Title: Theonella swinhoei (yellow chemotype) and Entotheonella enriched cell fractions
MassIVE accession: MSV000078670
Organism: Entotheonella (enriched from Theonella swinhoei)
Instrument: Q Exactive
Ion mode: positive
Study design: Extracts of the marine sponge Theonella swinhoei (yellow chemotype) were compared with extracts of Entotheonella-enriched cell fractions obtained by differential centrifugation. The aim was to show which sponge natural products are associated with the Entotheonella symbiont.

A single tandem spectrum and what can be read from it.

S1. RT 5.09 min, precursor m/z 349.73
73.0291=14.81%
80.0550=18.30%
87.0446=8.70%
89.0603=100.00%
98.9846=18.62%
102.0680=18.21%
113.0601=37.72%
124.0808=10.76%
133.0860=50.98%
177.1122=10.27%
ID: Low-mass fragments fit 113.0601 C6H9O2+, 89.0603 C4H9O2+, 87.0446 C4H7O2+, 73.0291 C3H5O2+.
